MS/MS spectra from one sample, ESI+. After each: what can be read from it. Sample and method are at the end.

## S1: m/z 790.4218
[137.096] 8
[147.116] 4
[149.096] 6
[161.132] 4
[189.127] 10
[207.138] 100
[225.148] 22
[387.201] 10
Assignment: Ion formula probably C38H64NO16+. (p = 0.60). Retention time: 3.9 min.
Peak assignments: 137.096 = C9H13O+; 147.116 = C11H15+; 149.096 = C10H13O+; 161.132 = C12H17+; 189.127 = C13H17O+; 207.138 = C13H19O2+; 225.148 = C13H21O3+; 387.201 = C19H31O8+

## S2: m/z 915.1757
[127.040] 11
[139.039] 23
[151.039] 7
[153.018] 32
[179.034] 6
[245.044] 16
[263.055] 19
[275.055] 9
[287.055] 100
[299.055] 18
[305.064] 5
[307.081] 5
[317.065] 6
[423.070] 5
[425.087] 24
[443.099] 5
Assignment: Small ions: 139.039 C7H7O3+, 127.040 C6H7O3+. No confident formula. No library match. Retention time: 2.0 min.

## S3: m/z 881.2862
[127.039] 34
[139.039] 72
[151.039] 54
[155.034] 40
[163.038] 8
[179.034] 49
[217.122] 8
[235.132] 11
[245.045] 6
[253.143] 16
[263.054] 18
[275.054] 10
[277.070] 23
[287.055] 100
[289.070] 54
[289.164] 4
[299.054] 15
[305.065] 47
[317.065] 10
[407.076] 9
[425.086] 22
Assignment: Ion formula probably C42H50NaO19+. Another ion of the same compound would help confirm this. (p = 0.70). Retention time: 4.5 min.
Peak assignments: 127.039 = C6H7O3+; 139.039 = C7H7O3+; 151.039 = C8H7O3+; 155.034 = C7H7O4+; 163.038 = C9H7O3+; 179.034 = C9H7O4+; 217.122 = C14H17O2+; 235.132 = C14H19O3+; 245.045 = C13H9O5+; 253.143 = C14H21O4+; 263.054 = C13H11O6+; 275.054 = C14H11O6+; 277.070 = C14H13O6+; 287.055 = C15H11O6+; 289.070 = C15H13O6+; 289.164 = C14H25O6+

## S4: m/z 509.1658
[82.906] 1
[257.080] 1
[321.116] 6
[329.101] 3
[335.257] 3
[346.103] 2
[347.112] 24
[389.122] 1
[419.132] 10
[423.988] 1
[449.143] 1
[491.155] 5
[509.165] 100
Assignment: Ion formula probably C24H29O12+. (p = 0.68). Retention time: 1.9 min.
Peak assignments: 329.101 = C18H17O6+; 347.112 = C18H19O7+; 389.122 = C20H21O8+; 419.132 = C21H23O9+ (C3H6O3 lost); 449.143 = C22H25O10+ (C2H4O2 lost); 491.155 = C24H27O11+ (H2O lost); 509.165 = precursor
Structure candidates for C24H28O12 [M+H]+, most likely first: COc1cc(O)c2c(c1)OC(c1cc(OC)c(O)c(OC)c1)C(OC1OC(CO)C(O)C(O)C1O)=C2, p=0.12; something else, p=0.88

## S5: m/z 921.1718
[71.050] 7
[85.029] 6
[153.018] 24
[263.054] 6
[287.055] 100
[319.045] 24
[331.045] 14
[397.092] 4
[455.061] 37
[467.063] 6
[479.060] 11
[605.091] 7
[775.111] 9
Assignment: Small ions: 85.029 C4H5O2+, 71.050 C4H7O+. No confident formula. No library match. Retention time: 3.9 min.

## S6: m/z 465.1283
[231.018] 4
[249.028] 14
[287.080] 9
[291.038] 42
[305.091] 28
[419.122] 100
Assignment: Likely metal adduct ion. (p = 0.65). Retention time: 3.6 min.

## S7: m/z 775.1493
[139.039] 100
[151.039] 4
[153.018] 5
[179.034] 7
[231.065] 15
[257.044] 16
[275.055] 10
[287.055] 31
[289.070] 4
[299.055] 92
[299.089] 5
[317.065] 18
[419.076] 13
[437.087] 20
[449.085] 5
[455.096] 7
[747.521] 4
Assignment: Ion formula probably C36H32NaO18+. Another ion of the same compound would help confirm this. (p = 0.70). Retention time: 1.9 min.
Peak assignments: 139.039 = C7H7O3+; 151.039 = C8H7O3+; 153.018 = C7H5O4+; 179.034 = C9H7O4+; 231.065 = C13H11O4+; 257.044 = C14H9O5+; 275.055 = C14H11O6+; 287.055 = C15H11O6+; 289.070 = C15H13O6+; 299.055 = C16H11O6+; 299.089 = C15H16NaO5+; 317.065 = C16H13O7+; 437.087 = C23H17O9+

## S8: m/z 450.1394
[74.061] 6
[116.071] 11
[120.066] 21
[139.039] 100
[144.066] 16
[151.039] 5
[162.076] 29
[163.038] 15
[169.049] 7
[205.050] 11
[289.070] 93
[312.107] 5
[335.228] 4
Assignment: Ion C21H24NO10+, likely [M+H]+ of C21H23NO10; structure open. (p = 0.88). Retention time: 3.7 min.
Peak assignments: 74.061 = C3H8NO+; 116.071 = C5H10NO2+; 120.066 = C4H10NO3+; 139.039 = C7H7O3+; 144.066 = C6H10NO3+; 151.039 = C8H7O3+; 162.076 = C6H12NO4+; 163.038 = C9H7O3+; 169.049 = C8H9O4+; 205.050 = C11H9O4+; 289.070 = C15H13O6+; 312.107 = C14H18NO7+

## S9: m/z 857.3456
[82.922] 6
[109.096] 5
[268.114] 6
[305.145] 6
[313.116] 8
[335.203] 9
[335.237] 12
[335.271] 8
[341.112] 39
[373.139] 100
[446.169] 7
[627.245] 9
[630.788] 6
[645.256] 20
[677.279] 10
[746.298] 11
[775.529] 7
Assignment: Ion formula probably C41H53N4O16+. Another ion of the same compound would help confirm this. (p = 0.66). Retention time: 4.6 min.
Peak assignments: 305.145 = C11H21N4O6+; 335.237 = C24H31O+; 335.271 = C20H35N2O2+; 341.112 = C18H17N2O5+; 373.139 = C19H21N2O6+; 627.245 = C33H39O12+; 746.298 = C35H46N4O14+•

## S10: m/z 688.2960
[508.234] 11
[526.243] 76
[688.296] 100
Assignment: Losses from the precursor: C6H10O5 to 526.243, C6H12O6 to 508.234. No confident formula. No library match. Retention time: 4.2 min.

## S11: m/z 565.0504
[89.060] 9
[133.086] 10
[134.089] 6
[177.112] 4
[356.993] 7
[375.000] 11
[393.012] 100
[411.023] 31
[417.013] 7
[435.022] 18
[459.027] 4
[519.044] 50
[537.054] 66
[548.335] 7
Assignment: Losses from the precursor: CO to 537.054, CH2O2 to 519.044. Small ions: 133.086 C6H13O3+, 89.060 C4H9O2+. No confident formula. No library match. Retention time: 4.2 min.

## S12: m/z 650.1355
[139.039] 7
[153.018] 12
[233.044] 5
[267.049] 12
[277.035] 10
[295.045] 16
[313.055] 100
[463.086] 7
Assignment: [M+NH4]+ of C28H24O17; best candidate, uncertain: O=C(OC1Cc2c(O)cc3c(c2OC1c1cc(O)c(O)c(O)c1)C1(O)C(=O)OC(C(O)CO)C1(O)O3)c1cc(O)c(O)c(O)c1. (p = 0.50). Retention time: 3.5 min.
Peak assignments: 139.039 = C7H7O3+; 153.018 = C7H5O4+; 233.044 = C12H9O5+; 267.049 = C12H11O7+; 277.035 = C13H9O7+; 295.045 = C13H11O8+; 313.055 = C13H13O9+; 463.086 = C21H19O12+
Structure candidates for C28H24O17 [M+NH4]+, most likely first: O=C(OC1Cc2c(O)cc3c(c2OC1c1cc(O)c(O)c(O)c1)C1(O)C(=O)OC(C(O)CO)C1(O)O3)c1cc(O)c(O)c(O)c1, p=0.50; something else, p=0.50

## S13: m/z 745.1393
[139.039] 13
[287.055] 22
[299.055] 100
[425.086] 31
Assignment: Tentatively O=C(OC1Cc2c(O)cc3c(c2OC1c1ccc(O)c(O)c1)C1c2c(O)cc(O)cc2OC(c2cc(O)c(O)c(O)c2)(O3)C1O)c1cc(O)c(O)c(O)c1 or a related isomer (C37H28O17, [M+H]+). Class: Flavonoids. (p = 0.51). Retention time: 3.5 min.
Peak assignments: 139.039 = C7H7O3+; 287.055 = C15H11O6+; 299.055 = C16H11O6+; 425.086 = C22H17O9+

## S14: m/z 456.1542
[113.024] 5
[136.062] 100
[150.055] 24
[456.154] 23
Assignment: No confident formula. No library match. Retention time: 1.9 min.

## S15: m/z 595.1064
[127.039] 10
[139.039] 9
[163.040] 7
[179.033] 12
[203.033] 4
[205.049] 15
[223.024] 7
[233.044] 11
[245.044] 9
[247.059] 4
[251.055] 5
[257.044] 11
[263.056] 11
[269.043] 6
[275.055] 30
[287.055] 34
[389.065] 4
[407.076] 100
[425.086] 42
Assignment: Small ions: 139.039 C7H7O3+. Candidate ion formulas, none certain: C29H23O14+, score 0.39; C27H24NaO14+, score 0.11. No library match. Retention time: 3.5 min.

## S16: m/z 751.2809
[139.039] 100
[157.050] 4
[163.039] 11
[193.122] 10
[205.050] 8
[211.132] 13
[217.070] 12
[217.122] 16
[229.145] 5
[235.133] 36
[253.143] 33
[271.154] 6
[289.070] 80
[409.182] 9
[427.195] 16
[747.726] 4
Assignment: Ion formula probably C37H43N4O13+. A better scan would help confirm this. (p = 0.72). Retention time: 4.7 min.
Peak assignments: 139.039 = C7H7O3+; 157.050 = C7H9O4+; 163.039 = C9H7O3+; 193.122 = C12H17O2+; 205.050 = C11H9O4+; 217.070 = C9H13O6+; 217.122 = C14H17O2+; 235.133 = C14H19O3+; 253.143 = C14H21O4+; 271.154 = C14H23O5+; 289.070 = C15H13O6+; 409.182 = C16H29N2O10+
Structure candidates for C37H42N4O13 [M+H]+, most likely first: Aldoxorubicin, COc1cccc2c1C(=O)c1c(O)c3c(c(O)c1C2=O)CC(O)(C(CO)=NNC(=O)CCCCCN1C(=O)C=CC1=O)CC3OC1CC(N)C(O)C(C)O1, p=0.20; something else, p=0.80

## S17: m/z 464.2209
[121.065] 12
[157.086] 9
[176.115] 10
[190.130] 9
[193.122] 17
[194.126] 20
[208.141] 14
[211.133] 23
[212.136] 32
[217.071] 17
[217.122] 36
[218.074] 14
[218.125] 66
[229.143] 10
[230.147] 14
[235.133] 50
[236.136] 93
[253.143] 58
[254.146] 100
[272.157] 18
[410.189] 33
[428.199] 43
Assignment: The ion is C21H35O11+. The selected precursor is its M+1 isotope peak. Retention time: 4.5 min.

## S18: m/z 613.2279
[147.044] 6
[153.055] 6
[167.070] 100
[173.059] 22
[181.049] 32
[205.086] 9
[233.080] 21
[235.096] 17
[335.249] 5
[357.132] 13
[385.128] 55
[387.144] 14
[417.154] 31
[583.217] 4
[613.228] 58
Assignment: Ion formula probably C32H37O12+. Class: Furanoid lignans. (p = 0.82). Retention time: 4.5 min.
Peak assignments: 147.044 = C9H7O2+; 153.055 = C8H9O3+; 167.070 = C9H11O3+; 173.059 = C11H9O2+; 181.049 = C9H9O4+; 205.086 = C12H13O3+; 233.080 = C13H13O4+; 235.096 = C13H15O4+; 357.132 = C20H21O6+; 385.128 = C21H21O7+; 387.144 = C21H23O7+; 417.154 = C22H25O8+; 583.217 = C31H35O11+ (CH2O lost); 613.228 = precursor

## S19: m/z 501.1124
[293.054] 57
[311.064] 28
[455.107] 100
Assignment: Losses from the precursor: CH2O2 to 455.107. Candidate ion formulas, none certain: C23H21N2O11+, score 0.18; C16H26N2O14P+, score 0.13. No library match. Retention time: 1.8 min.

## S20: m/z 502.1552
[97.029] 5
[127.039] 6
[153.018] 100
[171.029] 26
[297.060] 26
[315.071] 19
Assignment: Tentatively COc1cc(OC2OC(COC(=O)c3cc(O)c(O)c(O)c3)C(O)C(O)C2O)cc(OC)c1O or a related isomer (C21H24O13, [M+NH4]+). Class: Organooxygen compounds. (p = 0.53). Retention time: 3.6 min.
Peak assignments: 97.029 = C5H5O2+; 127.039 = C6H7O3+; 153.018 = C7H5O4+; 171.029 = C7H7O5+; 297.060 = C13H13O8+; 315.071 = C13H15O9+
Structure candidates for C21H24O13 [M+NH4]+, most likely first: COc1cc(OC2OC(COC(=O)c3cc(O)c(O)c(O)c3)C(O)C(O)C2O)cc(O)c1OC, p=0.08; COc1cc(OC2OC(COC(=O)c3cc(O)c(O)c(O)c3)C(O)C(O)C2O)cc(OC)c1O, p=0.03; something else, p=0.89

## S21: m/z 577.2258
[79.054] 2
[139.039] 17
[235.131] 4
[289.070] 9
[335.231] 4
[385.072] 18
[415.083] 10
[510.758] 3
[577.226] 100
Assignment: Ion C27H38NaO12+, likely [M+Na]+ of C27H38O12; structure open. (p = 0.76). Retention time: 4.7 min.
Peak assignments: 79.054 = C6H7+; 139.039 = C7H7O3+; 235.131 = C12H20NaO3+; 289.070 = C15H13O6+; 385.072 = C14H18NaO11+; 415.083 = C15H20NaO12+; 577.226 = precursor
Structure candidates for C27H38O12 [M+Na]+, most likely first: CC(=O)OCC1OC(OC(C)C=CC2C(CO)=CC(=O)CC2(C)C)C(OC(C)=O)C(OC(C)=O)C1OC(C)=O, p=0.15; CC(=O)C=C=C1C(C)(C)CC(OC2OC(COC(C)=O)C(OC(C)=O)C(OC(C)=O)C2OC(C)=O)CC1(C)O, p=0.03; something else, p=0.82

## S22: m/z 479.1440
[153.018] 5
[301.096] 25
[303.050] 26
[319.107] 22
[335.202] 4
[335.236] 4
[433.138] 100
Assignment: Losses from the precursor: CH2O2 to 433.138. Candidate ion formulas, none certain: C25H23N2O8+, score 0.59. Top candidate: [M+H]+ of C25H22N2O8. Assuming C25H23N2O8+: peaks explained: 433.138 C24H21N2O6+, 319.107 C19H15N2O3+, 303.050 C15H11O7+, 153.018 C7H5O4+. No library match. Retention time: 4.2 min.

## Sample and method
Organism: Morella pensylvanica
Acquired on: Orbitrap Fusion
Material: leaf
Setting: botanical garden, adult live plants
Title: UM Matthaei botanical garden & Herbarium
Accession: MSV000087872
